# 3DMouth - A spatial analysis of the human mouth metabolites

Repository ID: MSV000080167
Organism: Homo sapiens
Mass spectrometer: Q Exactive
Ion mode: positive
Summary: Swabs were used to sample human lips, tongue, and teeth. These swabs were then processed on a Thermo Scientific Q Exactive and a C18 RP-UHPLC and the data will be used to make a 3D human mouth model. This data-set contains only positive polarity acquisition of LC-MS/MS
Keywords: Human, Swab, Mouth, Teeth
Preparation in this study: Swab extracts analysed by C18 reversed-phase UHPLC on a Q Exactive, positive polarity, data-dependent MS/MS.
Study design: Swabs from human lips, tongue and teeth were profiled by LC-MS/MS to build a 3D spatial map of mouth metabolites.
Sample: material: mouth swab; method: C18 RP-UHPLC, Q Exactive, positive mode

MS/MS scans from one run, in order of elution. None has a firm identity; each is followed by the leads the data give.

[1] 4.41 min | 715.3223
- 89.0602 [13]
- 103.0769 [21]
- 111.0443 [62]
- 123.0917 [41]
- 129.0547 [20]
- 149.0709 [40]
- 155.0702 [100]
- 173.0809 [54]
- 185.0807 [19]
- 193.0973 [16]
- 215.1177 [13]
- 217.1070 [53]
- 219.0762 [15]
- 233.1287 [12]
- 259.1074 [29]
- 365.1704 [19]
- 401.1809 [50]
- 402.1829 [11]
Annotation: Small ions: 123.0917 C7H11N2+, 103.0769 C5H11O2+, 89.0602 C4H9O2+.

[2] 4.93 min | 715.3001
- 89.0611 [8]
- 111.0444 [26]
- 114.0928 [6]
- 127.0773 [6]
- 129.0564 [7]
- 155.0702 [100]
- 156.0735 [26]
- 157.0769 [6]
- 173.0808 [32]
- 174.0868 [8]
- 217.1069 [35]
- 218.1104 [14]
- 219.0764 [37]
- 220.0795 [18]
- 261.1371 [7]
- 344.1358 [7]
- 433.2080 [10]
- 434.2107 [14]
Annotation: Small ions: 114.0928 C6H12NO+, 89.0611 C4H9O2+.

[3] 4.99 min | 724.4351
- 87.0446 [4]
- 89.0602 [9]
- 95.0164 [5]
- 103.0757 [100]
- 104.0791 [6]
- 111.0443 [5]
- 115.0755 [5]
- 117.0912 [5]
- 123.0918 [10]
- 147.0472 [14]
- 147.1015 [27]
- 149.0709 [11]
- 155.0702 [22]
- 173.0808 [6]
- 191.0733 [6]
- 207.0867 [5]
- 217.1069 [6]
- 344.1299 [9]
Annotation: Small ions: 123.0918 C7H11N2+, 89.0602 C4H9O2+.

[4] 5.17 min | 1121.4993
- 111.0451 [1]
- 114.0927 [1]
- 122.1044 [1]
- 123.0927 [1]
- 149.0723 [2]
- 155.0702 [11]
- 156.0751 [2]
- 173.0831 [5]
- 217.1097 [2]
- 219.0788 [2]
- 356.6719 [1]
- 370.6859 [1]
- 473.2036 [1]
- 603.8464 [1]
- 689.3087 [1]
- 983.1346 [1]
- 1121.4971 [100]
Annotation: Small ions: 123.0927 C7H11N2+, 114.0927 C6H12NO+, 111.0451 C6H7O2+.

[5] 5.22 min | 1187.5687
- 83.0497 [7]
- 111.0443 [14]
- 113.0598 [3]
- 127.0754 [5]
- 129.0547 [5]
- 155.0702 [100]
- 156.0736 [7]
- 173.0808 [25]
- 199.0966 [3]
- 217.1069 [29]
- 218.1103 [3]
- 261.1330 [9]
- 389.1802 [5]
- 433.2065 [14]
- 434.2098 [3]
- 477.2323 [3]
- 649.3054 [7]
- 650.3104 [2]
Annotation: Tentative composition C54H91O28+.
Fragment ions: 83.0497 = C5H7O+; 111.0443 = C6H7O2+; 127.0754 = C7H11O2+; 129.0547 = C6H9O3+; 173.0808 = C8H13O4+; 217.1069 = C10H17O5+; 261.1330 = C12H21O6+; 389.1802 = C18H29O9+; 433.2065 = C20H33O10+

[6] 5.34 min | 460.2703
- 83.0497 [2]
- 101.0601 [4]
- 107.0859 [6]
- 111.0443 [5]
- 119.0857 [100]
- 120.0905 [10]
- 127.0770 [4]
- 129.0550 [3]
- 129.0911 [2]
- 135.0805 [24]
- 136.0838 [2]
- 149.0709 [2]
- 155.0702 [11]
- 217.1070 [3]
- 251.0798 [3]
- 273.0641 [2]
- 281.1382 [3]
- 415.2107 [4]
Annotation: Tentative composition C26H38NO6+. This scan alone may not settle the call.
Fragment ions: 101.0601 = C5H9O2+; 107.0859 = C8H11+; 111.0443 = C6H7O2+; 119.0857 = C9H11+; 135.0805 = C9H11O+; 415.2107 = C24H31O6+

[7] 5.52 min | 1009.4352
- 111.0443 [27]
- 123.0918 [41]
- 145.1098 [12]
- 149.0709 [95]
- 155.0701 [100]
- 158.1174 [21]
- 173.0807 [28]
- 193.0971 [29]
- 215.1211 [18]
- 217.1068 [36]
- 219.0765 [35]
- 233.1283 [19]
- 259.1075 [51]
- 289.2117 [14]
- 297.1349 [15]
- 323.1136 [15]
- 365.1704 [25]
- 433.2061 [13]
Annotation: Small ions: 123.0918 C7H11N2+.

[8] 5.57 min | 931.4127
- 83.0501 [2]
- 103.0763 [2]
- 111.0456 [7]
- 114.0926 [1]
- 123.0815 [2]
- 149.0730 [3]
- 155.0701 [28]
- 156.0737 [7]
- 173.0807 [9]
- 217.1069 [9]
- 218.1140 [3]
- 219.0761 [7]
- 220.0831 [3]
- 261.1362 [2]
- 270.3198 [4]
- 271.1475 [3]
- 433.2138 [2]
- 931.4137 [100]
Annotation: Small ions: 123.0815 C8H11O+, 114.0926 C6H12NO+, 111.0456 C6H7O2+, 103.0763 C5H11O2+, 83.0501 C5H7O+.

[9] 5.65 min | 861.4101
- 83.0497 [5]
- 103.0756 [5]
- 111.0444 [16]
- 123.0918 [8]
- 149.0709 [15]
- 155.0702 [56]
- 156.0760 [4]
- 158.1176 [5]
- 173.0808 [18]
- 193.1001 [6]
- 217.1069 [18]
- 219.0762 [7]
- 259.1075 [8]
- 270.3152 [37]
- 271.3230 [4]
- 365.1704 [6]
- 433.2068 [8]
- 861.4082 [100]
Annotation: Small ions: 123.0918 C7H11N2+.

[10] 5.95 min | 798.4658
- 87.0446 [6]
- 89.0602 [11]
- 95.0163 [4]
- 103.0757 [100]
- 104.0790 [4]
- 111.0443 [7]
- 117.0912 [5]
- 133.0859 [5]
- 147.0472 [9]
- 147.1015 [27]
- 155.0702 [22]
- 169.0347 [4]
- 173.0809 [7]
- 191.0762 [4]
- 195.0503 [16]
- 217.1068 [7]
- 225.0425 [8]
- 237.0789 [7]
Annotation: Small ions: 89.0602 C4H9O2+, 87.0446 C4H7O2+.

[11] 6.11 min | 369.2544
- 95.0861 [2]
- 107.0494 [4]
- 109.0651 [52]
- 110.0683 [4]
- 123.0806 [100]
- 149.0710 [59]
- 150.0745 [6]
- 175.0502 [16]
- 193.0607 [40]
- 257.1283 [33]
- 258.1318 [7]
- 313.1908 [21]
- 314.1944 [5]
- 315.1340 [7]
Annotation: Mass differences fit C4H8 to 313.1908. Tentative formulas, best first: C23H33N2O2+ (67% of fragment height). Top candidate: [M+H]+ of C23H32N2O2. Under C23H33N2O2+: main product ions: 313.1908 C19H25N2O2+, 257.1283 C15H17N2O2+, 175.0502 C9H7N2O2+, 149.0710 C8H9N2O+, 123.0806 C8H11O+, 109.0651 C7H9O+.

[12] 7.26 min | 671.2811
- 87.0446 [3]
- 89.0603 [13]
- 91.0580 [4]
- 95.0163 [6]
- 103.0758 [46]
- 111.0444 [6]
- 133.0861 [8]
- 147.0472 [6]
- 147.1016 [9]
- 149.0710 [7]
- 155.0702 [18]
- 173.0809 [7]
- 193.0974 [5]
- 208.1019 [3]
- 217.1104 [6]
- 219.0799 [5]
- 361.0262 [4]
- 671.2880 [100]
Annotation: Small ions: 89.0603 C4H9O2+, 87.0446 C4H7O2+.

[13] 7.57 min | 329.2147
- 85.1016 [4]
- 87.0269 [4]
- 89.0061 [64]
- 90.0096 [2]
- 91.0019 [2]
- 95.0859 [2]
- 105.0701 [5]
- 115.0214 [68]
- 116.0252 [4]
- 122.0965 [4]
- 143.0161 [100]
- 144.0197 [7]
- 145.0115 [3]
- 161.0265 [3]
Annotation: Tentative composition C18H33O3S+.
Chance of each structure for C18H32O3S [M+H]+: C=CC(=O)SCCC(=O)OCCCCCCCCCCCC (in silico), p=14%; something else, p=86%
Fragment ions: 85.1016 = C6H13+; 89.0061 = C3H5OS+; 105.0701 = C8H9+; 115.0214 = C5H7OS+; 143.0161 = C6H7O2S+

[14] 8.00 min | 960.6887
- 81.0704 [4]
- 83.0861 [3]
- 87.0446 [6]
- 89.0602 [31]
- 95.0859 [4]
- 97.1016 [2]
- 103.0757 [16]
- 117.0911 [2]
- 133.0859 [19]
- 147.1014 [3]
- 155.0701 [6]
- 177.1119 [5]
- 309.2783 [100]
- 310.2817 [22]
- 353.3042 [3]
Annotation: Small ions: 89.0602 C4H9O2+, 87.0446 C4H7O2+.

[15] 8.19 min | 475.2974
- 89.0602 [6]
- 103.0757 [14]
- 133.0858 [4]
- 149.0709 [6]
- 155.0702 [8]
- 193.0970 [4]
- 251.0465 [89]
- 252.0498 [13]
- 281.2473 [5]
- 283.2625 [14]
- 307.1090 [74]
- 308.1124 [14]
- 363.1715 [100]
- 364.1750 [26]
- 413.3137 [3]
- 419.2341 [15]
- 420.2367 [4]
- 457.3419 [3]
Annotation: Ion C28H44O4P+, likely [M+H]+ of C28H43O4P; structure open. Likely class: Organic phosphoric acids and derivatives.
Chance of each structure for C28H43O4P [M+H]+: bis(2,4-ditert-butylphenyl) hydrogen phosphate, CC(C)(C)c1ccc(OP(=O)(O)Oc2ccc(C(C)(C)C)cc2C(C)(C)C)c(C(C)(C)C)c1, p=30%; bis(2,6-ditert-butylphenyl) hydrogen phosphate, CC(C)(C)c1cccc(C(C)(C)C)c1OP(=O)(O)Oc1c(C(C)(C)C)cccc1C(C)(C)C, p=7%; CC(C)(C)CC(C)(C)c1ccc(OP(=O)(O)Oc2ccc(C(C)(C)CC(C)(C)C)cc2)cc1, p=4%; bis(3,5-ditert-butylphenyl) hydrogen phosphate, CC(C)(C)c1cc(OP(=O)(O)Oc2cc(C(C)(C)C)cc(C(C)(C)C)c2)cc(C(C)(C)C)c1, p=3%; something else, p=56%
Fragment ions: 251.0465 = C12H12O4P+; 307.1090 = C16H20O4P+; 363.1715 = C20H28O4P+; 419.2341 = C24H36O4P+
